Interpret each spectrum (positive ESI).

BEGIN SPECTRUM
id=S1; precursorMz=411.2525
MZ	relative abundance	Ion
145.1021	14	C11H13+
147.1182	25	C11H15+
148.1215	5
159.1181	5	C12H15+
161.1334	6	C12H17+
197.1336	7	C15H17+
199.1479	8
213.1653	8	C16H21+
307.2434	8
325.2540	31
326.2563	18
335.2397	9	C24H31O+
353.2510	16	C24H33O2+
354.2535	5
371.2606	9
372.2620	5
409.2169	7
409.2557	12
411.2524	1000	C24H36NaO4+ precursor
END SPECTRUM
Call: Tentatively 3,12-Diketocholanic acid, CC(CCC(=O)O)C1CCC2C3CCC4CC(=O)CCC4(C)C3CC(=O)C12C or a related isomer (C24H36O4, [M+Na]+). Class: Steroids and steroid derivatives. RT 5.7 min.
Structure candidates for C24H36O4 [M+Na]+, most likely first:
  3,12-Diketocholanic acid, CC(CCC(=O)O)C1CCC2C3CCC4CC(=O)CCC4(C)C3CC(=O)C12C, p=0.41
  3,7-Diketocholanic acid, CC(CCC(=O)O)C1CCC2C3C(=O)CC4CC(=O)CCC4(C)C3CCC12C, p=0.05
  not listed, p=0.54

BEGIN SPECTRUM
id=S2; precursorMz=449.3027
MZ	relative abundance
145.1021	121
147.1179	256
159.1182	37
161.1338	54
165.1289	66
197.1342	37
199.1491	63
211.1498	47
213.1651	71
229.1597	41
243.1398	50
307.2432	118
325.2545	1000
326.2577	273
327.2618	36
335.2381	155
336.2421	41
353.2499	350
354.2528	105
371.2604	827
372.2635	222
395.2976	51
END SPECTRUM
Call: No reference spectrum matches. Candidate ion formulas, none certain: C30H41O3+ 0.28; C25H41N2O5+ 0.11. RT 5.7 min.

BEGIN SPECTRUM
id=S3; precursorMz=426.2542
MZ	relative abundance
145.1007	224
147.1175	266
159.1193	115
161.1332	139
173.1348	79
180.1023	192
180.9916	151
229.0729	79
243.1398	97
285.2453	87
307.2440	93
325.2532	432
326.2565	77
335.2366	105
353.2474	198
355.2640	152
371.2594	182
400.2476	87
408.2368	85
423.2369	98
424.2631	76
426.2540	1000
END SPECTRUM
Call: Tentative composition C22H36NO7+. This scan alone may not settle the call. RT 5.7 min.

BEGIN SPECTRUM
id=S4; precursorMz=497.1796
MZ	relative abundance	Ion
107.0853	29	C8H11+
109.1022	37	C8H13+
119.0859	37	C9H11+
121.0973	29
129.0530	229
137.0971	26	C9H13O+
142.9389	65
145.1018	31	C11H13+
165.0918	59	C10H13O2+
245.0677	32	C10H13O7+
261.1100	197
277.0682	579
278.0728	73
283.1754	33
371.2093	29
375.1438	169
376.1427	57
431.2632	39
437.1924	48
494.3164	46
495.2903	114
497.1792	1000	C25H30NaO9+ precursor
END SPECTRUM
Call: Likely formula C25H30O9 ([M+Na]+, ion C25H30NaO9+). Class: Benzene and substituted derivatives. This scan alone may not settle the call. RT 5.8 min.

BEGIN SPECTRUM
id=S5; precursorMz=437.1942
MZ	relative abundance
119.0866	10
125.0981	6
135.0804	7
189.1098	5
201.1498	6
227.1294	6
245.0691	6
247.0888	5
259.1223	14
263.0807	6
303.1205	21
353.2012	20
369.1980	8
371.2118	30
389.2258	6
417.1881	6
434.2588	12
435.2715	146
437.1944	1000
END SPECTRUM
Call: Tentative composition C24H30NaO6+. This scan alone may not settle the call. RT 5.8 min.

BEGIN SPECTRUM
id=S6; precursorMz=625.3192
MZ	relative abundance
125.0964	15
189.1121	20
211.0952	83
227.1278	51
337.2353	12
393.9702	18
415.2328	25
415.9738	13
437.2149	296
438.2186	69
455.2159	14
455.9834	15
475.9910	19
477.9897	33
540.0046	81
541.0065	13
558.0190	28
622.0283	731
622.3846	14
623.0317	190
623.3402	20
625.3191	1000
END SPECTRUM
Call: The ion is C30H50NaO12+. Another ion of the same compound would help confirm this. RT 5.8 min.

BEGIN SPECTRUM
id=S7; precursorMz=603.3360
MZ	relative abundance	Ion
97.1014	176	C7H13+
125.0963	447	C8H13O+
153.0909	256	C9H13O2+
171.1027	342	C9H15O3+
189.1124	533	C9H17O4+
227.1289	1000	C12H19O4+
228.1299	208
245.1372	178	C12H21O5+
261.1104	269	C15H17O4+
299.2585	656	C18H35O3+
300.2642	203
337.1049	234
365.1345	368
366.1360	158
379.2135	162	C21H31O6+
397.2213	678	C21H33O7+
398.2274	172
415.2303	646	C21H35O8+
416.2348	194
567.3165	250	C30H47O10+
585.3288	188	C30H49O11+
601.3729	593
END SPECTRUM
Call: Tentative composition C30H51O12+. RT 5.8 min.

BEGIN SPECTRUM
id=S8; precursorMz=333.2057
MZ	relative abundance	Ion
81.0696	180	C6H9+
95.0861	120	C7H11+
105.0339	512	C7H5O+
107.0877	98
121.1026	95	C9H13+
133.1048	94
149.0597	1000	C9H9O2+
149.1326	102	C11H17+
150.0640	148
189.0430	95
195.0966	94
229.0730	135
233.0774	94
245.0690	166
245.1400	102
247.0865	143
259.0839	122
273.1060	108
317.1701	87
331.1588	248
331.1884	569
333.2034	971	C20H29O4+ precursor
END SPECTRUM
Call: Tentative composition C20H29O4+. RT 5.9 min.

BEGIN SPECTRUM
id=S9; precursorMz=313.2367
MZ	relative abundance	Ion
81.0686	104	C6H9+
93.0709	60	C7H9+
95.0504	51	C6H7O+
95.0857	127	C7H11+
105.0334	411	C7H5O+
105.0685	86	C8H9+
107.0842	102	C8H11+
109.0650	48	C7H9O+
109.1020	82	C8H13+
119.0850	90	C9H11+
121.1004	63	C9H13+
133.1010	69	C10H13+
135.1146	61
137.0947	77	C9H13O+
141.0902	51	C8H13O2+
142.9377	102
147.1184	87	C11H15+
149.0597	1000	C9H9O2+
155.1046	73
217.0735	61
231.2124	47	C17H27+
295.2310	64
END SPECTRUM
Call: Tentative composition C18H33O4+. RT 5.9 min.

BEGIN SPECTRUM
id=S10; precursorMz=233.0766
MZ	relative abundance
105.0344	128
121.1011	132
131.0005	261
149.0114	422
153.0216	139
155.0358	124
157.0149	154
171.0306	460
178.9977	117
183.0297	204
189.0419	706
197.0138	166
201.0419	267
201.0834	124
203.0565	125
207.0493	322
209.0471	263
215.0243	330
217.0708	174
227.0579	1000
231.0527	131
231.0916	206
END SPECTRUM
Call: Likely calcium adduct ion: CaC8H19NO2S+. RT 6.1 min.

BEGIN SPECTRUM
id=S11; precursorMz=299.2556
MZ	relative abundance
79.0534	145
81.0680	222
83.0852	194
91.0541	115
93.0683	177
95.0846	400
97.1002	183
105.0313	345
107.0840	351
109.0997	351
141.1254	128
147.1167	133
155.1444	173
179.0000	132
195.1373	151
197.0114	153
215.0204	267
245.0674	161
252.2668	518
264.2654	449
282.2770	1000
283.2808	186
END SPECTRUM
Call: Tentative composition C18H35O3+. This scan alone may not settle the call. Much of the strong signal is not assigned to this ion. RT 6.2 min.

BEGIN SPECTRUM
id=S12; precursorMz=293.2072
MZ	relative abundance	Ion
81.0306	65	C3H6NaO+
81.0701	60	C6H9+
93.0659	68
95.0472	334	C4H8NaO+
95.0842	61
96.0503	72
107.0849	63
119.0830	84
121.0641	103
121.0987	68
149.0947	95
151.1102	1000
152.1110	85
163.1088	115	C9H16NaO+
174.9907	63
179.0002	64
192.9986	153
215.0214	190
215.0547	61
249.0607	74
291.1905	89
293.2087	215	C16H30NaO3+ precursor
END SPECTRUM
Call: Likely formula C16H30O3 ([M+Na]+, ion C16H30NaO3+). RT 6.2 min.

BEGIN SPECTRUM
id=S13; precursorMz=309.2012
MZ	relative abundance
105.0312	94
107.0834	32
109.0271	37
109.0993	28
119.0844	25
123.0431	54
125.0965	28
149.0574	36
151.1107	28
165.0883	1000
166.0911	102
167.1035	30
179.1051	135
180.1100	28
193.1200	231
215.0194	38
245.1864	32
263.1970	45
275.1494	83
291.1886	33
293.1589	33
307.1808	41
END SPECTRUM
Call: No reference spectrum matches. Candidate ion formulas, none certain: C13H29N2O6+ 0.66. If right, neutral C13H28N2O6, [M+H]+. Assuming C13H29N2O6+: peaks explained: 263.1970 C12H27N2O4+, 193.1200 C7H17N2O4+, 165.0883 C5H13N2O4+, 123.0431 C7H7O2+, 105.0312 C2H5N2O3+. RT 6.4 min.

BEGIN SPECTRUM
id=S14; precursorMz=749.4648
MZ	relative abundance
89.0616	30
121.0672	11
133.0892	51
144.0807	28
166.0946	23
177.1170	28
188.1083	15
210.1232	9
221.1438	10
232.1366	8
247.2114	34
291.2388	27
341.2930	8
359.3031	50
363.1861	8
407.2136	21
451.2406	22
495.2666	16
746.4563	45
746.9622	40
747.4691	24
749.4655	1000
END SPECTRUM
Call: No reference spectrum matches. Formula: undetermined. By mass alone: 89.0616 C4H9O2+. RT 6.9 min.

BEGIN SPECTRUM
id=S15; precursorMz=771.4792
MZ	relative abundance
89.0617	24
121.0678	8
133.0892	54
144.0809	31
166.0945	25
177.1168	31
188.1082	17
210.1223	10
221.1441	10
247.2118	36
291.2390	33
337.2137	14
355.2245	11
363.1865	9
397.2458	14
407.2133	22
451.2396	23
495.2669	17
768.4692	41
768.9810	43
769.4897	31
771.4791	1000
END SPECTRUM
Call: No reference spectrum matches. Formula: undetermined. By mass alone: 89.0617 C4H9O2+. RT 6.9 min.

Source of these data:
Species: Homo sapiens
Acquired on: impact
Study design: Fecal metabolomics of children and adolescents with type 1 diabetes compared with healthy controls. Stool extracts were analysed by untargeted LC-MS/MS, with solvent, resuspension and no-injection blanks and standard mixes as controls.
Clinical group: healthy
Method: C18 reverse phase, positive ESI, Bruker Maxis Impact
Extract: methanol-water (1:1)
Material: feces
Data set: SEED Grants - - Fecal
Keywords: GNPS, SEED Grants, Metabolomics, Fecal
Accession: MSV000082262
